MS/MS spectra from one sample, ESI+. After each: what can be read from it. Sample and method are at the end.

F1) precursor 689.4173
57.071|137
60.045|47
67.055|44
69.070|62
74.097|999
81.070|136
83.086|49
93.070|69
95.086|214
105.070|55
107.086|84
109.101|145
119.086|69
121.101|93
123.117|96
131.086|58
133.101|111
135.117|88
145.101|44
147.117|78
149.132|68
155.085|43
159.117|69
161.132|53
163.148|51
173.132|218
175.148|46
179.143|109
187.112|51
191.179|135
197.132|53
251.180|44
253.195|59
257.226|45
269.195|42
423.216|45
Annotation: Small ions: 119.086 C9H11+, 109.101 C8H13+, 107.086 C8H11+, 95.086 C7H11+, 81.070 C6H9+. tR 660 s.

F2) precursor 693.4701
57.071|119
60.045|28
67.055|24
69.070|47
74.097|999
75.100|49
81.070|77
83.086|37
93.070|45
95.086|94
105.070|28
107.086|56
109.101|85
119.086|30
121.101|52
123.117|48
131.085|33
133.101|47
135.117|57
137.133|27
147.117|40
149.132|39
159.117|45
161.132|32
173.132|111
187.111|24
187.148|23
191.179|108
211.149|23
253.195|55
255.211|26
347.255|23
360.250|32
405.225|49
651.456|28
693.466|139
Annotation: Small ions: 109.101 C8H13+, 107.086 C8H11+, 95.086 C7H11+, 81.070 C6H9+, 74.097 C4H12N+. tR 661 s.

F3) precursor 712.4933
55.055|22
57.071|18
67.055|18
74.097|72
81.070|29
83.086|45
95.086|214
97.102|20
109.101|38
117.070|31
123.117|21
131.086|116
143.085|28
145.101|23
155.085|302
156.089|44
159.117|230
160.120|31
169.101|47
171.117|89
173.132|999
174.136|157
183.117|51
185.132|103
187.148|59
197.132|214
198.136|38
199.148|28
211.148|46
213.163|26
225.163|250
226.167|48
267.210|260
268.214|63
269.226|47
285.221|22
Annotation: Small ions: 155.085 C12H11+, 95.086 C7H11+, 74.097 C4H12N+. Formula candidates: C46H66NO5+ 0.61. tR 661 s.

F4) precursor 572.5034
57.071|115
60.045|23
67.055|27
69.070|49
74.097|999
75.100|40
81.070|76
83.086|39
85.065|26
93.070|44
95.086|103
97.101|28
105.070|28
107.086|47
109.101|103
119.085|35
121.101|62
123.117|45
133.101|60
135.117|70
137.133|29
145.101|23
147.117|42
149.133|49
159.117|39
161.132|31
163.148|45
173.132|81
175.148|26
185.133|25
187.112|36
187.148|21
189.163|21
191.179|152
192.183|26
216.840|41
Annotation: Small ions: 109.101 C8H13+, 95.086 C7H11+. tR 661 s.

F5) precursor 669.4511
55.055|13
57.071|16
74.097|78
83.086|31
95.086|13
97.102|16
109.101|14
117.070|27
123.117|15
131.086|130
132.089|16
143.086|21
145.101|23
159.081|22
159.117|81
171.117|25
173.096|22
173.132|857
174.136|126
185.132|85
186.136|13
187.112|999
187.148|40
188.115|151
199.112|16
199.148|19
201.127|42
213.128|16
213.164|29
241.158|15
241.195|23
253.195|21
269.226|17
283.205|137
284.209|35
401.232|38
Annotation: Formula candidates: C44H61O5+ 0.52. Top candidate: [M+H]+ of C44H60O5. tR 664 s.

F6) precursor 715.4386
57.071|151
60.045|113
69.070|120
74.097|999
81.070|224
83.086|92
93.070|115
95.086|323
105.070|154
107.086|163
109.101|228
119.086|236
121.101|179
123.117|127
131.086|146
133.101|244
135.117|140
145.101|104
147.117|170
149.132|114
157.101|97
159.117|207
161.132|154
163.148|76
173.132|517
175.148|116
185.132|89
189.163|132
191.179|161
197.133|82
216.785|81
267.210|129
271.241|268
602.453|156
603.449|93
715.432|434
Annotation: Small ions: 119.086 C9H11+, 109.101 C8H13+, 95.086 C7H11+, 81.070 C6H9+, 74.097 C4H12N+. tR 665 s.

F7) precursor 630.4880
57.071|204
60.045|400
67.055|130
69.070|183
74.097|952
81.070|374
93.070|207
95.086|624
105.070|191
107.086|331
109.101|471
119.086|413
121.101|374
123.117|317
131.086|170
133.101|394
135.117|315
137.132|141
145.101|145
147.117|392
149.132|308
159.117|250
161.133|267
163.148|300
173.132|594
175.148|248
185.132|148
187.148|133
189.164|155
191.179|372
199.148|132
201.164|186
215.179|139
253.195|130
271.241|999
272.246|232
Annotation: Best ion formula, uncertain: C42H64NO3+. This ion alone may not settle the call. (p = 0.77). tR 666 s.

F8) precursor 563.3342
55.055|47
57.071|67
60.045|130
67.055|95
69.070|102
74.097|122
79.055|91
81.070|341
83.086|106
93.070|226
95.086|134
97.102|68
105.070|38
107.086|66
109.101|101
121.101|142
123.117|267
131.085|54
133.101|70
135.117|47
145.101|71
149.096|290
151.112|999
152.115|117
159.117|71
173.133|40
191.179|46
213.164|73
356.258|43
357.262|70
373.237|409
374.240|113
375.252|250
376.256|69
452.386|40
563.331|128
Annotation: Best ion formula, uncertain: C33H48NaO6+. This ion alone may not settle the call. (p = 0.85). tR 666 s.

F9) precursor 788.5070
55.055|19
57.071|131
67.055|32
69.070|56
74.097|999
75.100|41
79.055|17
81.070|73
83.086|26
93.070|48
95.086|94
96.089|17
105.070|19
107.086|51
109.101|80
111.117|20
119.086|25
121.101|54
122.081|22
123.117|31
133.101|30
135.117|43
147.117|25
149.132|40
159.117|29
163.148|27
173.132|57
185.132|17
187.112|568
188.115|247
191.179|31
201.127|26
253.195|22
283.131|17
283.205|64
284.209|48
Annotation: Small ions: 109.101 C8H13+, 107.086 C8H11+, 95.086 C7H11+. tR 666 s.

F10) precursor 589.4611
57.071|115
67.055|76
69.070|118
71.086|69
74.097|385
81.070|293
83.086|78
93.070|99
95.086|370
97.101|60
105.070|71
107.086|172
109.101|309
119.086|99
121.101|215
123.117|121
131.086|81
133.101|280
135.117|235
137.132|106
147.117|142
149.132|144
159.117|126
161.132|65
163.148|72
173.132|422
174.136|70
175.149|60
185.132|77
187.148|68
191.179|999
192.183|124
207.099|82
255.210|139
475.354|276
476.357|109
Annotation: Likely formula C40H60O3 ([M+H]+, ion C40H61O3+). (p = 0.82). tR 667 s.

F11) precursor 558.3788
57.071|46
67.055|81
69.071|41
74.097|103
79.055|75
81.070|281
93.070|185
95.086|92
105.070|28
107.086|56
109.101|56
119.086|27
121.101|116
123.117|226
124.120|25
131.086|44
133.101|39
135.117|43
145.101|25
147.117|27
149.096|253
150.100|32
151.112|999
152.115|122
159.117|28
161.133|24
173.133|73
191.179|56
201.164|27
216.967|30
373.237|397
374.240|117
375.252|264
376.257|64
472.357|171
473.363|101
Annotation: Best ion formula, uncertain: C33H52NO6+. (p = 0.87). tR 667 s.
Structure candidates for C33H48O6 [M+NH4]+, most likely first: 0.32 Leptomycin, CCC(C=CC1OC(=O)C=CC1C)=CC(C)CC=CC(C)=CC(C)C(=O)C(C)C(O)C(C)CC(C)=CC(=O)O | 0.68 not listed

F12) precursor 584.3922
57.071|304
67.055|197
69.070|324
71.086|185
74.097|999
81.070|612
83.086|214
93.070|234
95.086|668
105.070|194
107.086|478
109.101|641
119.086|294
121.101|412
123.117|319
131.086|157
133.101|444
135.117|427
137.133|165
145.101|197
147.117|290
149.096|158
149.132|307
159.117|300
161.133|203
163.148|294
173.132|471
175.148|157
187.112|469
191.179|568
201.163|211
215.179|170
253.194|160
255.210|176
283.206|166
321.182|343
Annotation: Best ion formula, uncertain: C33H55NNaO6+. This ion alone may not settle the call. (p = 0.80). tR 667 s.

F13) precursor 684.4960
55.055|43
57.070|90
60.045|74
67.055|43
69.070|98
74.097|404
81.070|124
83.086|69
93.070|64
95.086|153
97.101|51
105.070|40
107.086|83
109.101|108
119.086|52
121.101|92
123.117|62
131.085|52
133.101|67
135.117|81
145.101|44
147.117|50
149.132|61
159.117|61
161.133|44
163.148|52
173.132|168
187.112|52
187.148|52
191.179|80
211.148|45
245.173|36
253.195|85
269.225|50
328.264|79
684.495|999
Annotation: Small ions: 109.101 C8H13+, 107.086 C8H11+, 95.086 C7H11+, 81.070 C6H9+, 74.097 C4H12N+. Formula candidates: C38H71NO7P+ 0.66. Top candidate: [M+H]+ of C38H70NO7P. tR 668 s.

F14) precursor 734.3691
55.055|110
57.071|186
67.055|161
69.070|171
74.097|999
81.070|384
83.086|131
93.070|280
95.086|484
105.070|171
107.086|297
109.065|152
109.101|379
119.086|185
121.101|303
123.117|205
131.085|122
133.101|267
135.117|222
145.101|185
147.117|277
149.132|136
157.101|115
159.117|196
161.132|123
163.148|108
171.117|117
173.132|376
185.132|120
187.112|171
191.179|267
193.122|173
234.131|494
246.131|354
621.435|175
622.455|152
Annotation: Small ions: 109.101 C8H13+, 107.086 C8H11+, 95.086 C7H11+, 93.070 C7H9+, 81.070 C6H9+. tR 668 s.

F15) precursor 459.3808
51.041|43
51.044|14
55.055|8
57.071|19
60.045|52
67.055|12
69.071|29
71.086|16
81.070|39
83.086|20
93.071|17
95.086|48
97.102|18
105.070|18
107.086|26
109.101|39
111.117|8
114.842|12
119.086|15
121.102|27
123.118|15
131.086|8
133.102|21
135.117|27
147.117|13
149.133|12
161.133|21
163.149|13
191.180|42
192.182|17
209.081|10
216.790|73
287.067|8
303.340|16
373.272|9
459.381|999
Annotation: Small ions: 109.101 C8H13+, 105.070 C8H9+, 97.102 C7H13+, 95.086 C7H11+, 81.070 C6H9+. tR 668 s.

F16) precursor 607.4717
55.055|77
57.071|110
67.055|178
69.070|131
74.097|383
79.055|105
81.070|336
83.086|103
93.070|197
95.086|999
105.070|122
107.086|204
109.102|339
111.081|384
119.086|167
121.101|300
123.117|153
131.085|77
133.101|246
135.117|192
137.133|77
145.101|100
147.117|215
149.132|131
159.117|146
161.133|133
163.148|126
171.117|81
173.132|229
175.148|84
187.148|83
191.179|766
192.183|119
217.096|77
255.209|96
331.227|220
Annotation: Best ion formula, uncertain: C40H63O4+. This ion alone may not settle the call. (p = 0.89). tR 669 s.

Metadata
Source given for the study: environmental samples
Mass spectrometer: Q Exactive HF
Study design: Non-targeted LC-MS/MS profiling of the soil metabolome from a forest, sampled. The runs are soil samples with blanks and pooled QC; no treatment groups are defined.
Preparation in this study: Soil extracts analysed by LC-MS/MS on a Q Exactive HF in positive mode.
Sample: method: positive mode LC-MS/MS, Q Exactive HF; setting: forest; material: forest soil
Data set: Tuebingen Forest Soil Meta-Metabolome
Accession: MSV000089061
